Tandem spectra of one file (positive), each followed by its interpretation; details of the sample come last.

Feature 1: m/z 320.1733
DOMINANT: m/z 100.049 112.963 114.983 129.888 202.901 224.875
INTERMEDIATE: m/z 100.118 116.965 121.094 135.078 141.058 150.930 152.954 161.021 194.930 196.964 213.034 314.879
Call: Formula: undetermined. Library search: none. Retention 31.5 min.

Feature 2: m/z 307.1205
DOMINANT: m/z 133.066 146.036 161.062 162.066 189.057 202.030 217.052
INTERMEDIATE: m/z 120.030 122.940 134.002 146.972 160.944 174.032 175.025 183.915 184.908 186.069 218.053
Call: Mass differences fit C6H10O4 to 161.062. Formula: undetermined. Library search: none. Retention 28.3 min.

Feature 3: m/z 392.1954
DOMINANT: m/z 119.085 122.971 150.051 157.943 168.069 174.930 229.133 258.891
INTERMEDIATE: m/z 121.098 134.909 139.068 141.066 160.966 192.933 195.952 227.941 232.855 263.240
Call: By mass alone: 141.066 C6H9N2O2+. Formula: undetermined. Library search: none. Retention 31.5 min.

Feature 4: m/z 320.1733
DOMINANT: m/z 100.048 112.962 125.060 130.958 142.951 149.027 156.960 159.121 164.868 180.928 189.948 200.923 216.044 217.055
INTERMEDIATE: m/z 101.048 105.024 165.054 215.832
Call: By mass alone: 125.060 C7H9O2+. Formula: undetermined. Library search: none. Retention 26.0 min.

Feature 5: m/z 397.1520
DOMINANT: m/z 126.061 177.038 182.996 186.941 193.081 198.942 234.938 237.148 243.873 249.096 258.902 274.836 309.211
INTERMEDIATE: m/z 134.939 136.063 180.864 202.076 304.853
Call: By mass alone: 136.063 C5H6N5+. Formula: undetermined. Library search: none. Retention 26.9 min.

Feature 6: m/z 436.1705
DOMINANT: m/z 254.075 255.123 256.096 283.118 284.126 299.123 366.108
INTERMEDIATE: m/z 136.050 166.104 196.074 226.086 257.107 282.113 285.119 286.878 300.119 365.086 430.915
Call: Formula: undetermined. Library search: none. Retention 21.2 min.

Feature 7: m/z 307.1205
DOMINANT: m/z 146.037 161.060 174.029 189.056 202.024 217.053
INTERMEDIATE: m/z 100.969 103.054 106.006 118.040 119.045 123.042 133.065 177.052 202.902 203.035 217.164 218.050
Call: By mass alone: 103.054 C8H7+. Formula: undetermined. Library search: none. Retention 22.1 min.

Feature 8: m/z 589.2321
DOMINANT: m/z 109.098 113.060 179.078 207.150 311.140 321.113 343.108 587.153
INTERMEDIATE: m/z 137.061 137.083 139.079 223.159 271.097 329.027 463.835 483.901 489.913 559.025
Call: By mass alone: 137.083 C6H9N4+, 113.060 C6H9O2+. Formula: undetermined. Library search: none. Retention 28.0 min.

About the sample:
Listed for the study as a whole: Human, Rat, Mouse, Monkey
Acquired on: 6530 QTOF/MS
Time: 4 h
Material: liver microsomes
Title: sildenafil citrate in vitro metabolism data at human, rat, mouse, monkey, dog microsome
Keywords: sildenafil, liver microsome, metabolite, metabolism
